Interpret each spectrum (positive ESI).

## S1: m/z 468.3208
86.102	3
109.105	4
110.076	55
111.079	5
156.081	100	C11H10N+
157.084	8
157.137	4
180.106	12
217.137	4
244.168	3
277.220	4	C18H29O2+
422.303	21
423.307	7
424.319	5
466.288	6
[M+H]+ of C28H41N3O3; a weak lead is CCC=CCC=CCC=CCC=CCC=CCCCCCC(=O)NC(Cc1ncc[nH]1)C(=O)O or something close to it. A better scan would help confirm this. RT 261 s.
Candidates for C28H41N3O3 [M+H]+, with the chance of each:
- 21% CCC=CCC=CCC=CCC=CCC=CCCCCCC(=O)NC(Cc1ncc[nH]1)C(=O)O
- 79% not listed

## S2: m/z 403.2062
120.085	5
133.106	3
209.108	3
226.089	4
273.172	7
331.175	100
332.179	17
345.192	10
Candidate ion formulas, none certain: C22H31N2O3S+, score 0.20. RT 262 s.

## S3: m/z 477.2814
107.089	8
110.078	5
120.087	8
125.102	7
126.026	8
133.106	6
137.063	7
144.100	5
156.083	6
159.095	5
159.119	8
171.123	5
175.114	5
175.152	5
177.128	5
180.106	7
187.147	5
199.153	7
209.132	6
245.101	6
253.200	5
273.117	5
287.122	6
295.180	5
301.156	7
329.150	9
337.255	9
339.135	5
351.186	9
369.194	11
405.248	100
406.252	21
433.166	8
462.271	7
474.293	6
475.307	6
Candidate ion formulas, none certain: C26H41N2O4S+, score 0.10. RT 268 s.

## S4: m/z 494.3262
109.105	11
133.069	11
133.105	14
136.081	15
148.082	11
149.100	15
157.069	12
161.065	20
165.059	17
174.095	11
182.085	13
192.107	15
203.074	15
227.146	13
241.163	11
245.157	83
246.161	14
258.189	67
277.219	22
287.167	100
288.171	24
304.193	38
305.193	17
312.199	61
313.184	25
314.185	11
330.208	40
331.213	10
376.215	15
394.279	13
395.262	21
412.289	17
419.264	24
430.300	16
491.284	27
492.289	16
Candidate ion formulas, none certain: C31H44NO4+, score 0.13. RT 286 s.

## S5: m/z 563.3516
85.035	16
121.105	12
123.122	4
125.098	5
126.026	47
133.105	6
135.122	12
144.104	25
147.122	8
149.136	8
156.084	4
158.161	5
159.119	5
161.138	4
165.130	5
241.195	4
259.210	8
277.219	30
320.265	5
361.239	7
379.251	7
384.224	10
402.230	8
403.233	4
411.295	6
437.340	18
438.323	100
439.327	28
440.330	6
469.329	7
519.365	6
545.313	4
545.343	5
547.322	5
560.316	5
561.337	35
Candidate ion formulas, none certain: C31H51N2O5S+, score 0.09. RT 309 s.

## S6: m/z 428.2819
107.091	3
145.106	5
147.121	7
159.121	7
161.137	4
199.152	5
213.168	7
227.183	4
245.157	7	C16H21O2+
247.173	5	C16H23O2+
255.213	3
261.188	4	C17H25O2+
273.189	3
319.247	3
337.255	4	C24H33O+ (loss of C2H5NO3)
355.266	100	C24H35O2+ (loss of C2H3NO2)
356.269	25
357.273	4
373.276	10	C24H37O3+ (loss of C2HNO)
411.223	10
Best ion formula, uncertain: C26H38NO4+. This ion alone may not settle the call. RT 328 s.

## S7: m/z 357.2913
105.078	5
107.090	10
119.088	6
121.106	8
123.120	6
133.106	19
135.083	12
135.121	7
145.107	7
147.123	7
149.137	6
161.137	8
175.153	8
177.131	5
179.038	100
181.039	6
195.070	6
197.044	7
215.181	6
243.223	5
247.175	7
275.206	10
Candidate ion formulas, none certain: C23H37N2O+, score 0.14. RT 390 s.

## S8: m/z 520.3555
86.102	6
104.112	27
125.004	4
184.077	100	C12H10NO+
185.079	6
337.278	4
502.330	3
517.357	5
518.367	5
Best ion formula, uncertain: C30H51NO4P+. The call may need more than this one scan. RT 391 s.

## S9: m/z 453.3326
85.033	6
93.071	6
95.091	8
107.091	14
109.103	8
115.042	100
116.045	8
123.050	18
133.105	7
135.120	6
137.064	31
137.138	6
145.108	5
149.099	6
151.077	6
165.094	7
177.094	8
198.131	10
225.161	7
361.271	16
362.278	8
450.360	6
Low-mass fragments fit 145.108 C5H13N4O+, 109.103 C8H13+, 93.071 C7H9+. RT 418 s.

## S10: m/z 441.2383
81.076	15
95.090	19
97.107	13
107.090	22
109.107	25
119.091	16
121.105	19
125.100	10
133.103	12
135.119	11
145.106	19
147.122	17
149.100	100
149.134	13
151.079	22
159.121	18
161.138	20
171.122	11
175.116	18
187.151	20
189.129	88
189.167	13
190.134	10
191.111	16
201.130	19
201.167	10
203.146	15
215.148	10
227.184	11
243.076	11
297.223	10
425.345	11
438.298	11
Low-mass fragments fit 149.134 C11H17+, 135.119 C10H15+, 133.103 C10H13+. RT 421 s.

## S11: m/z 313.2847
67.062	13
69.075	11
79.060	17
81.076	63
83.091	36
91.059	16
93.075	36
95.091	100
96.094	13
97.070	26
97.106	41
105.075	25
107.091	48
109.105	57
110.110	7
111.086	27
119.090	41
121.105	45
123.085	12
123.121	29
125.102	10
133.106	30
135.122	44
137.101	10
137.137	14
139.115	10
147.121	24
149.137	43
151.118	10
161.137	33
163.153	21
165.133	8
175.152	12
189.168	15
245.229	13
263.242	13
Best ion formula, uncertain: C18H37N2O2+. A better scan would help confirm this. Some main peaks are unassigned, so the spectrum may be mixed. RT 467 s.

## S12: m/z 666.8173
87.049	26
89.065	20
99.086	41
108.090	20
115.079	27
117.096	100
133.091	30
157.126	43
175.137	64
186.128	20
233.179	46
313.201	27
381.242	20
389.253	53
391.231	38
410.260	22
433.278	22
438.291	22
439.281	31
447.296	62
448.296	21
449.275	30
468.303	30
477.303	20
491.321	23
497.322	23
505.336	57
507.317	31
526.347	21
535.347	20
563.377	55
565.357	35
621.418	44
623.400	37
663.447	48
Likely inorganic or metal-containing ion. A better scan would help confirm this. RT 604 s.

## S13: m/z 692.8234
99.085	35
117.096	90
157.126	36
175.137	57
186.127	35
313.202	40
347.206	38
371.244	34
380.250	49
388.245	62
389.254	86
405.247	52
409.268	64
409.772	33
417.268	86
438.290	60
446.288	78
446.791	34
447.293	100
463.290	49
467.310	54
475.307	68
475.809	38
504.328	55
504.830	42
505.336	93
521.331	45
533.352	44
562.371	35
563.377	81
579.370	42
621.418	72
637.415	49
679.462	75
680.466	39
Likely inorganic or metal-containing ion. A better scan would help confirm this. RT 633 s.

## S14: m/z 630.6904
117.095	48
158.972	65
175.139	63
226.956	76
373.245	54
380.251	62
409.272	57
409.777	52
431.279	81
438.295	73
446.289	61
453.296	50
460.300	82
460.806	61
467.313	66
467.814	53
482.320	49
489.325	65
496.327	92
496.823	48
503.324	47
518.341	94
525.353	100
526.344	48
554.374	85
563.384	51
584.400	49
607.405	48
Likely inorganic or metal-containing ion. A better scan would help confirm this. RT 696 s.

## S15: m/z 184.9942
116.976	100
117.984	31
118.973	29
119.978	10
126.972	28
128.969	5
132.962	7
Likely inorganic or metal-containing ion. RT 741 s.

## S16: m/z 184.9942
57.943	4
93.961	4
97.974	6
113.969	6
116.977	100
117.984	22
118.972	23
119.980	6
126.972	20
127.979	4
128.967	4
Likely inorganic or metal-containing ion. RT 744 s.

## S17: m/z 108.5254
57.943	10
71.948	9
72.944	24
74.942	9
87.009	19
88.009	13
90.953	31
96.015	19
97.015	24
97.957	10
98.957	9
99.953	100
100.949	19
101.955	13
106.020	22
Likely inorganic or metal-containing ion. RT 746 s.

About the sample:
Organism or sample type: Mus musculus
Acquired on: impact
Sample: infection phase: post; treatment: uninfected control; method: LC-MS C18 positive ESI, maXis Impact; extract: 50% methanol; health: healthy; material: feces; latitude and longitude as deposited: 32.84 N, 117.26 W; time: day 7 post-infection
Keywords: Chagas, fecal, Trypanosoma cruzi
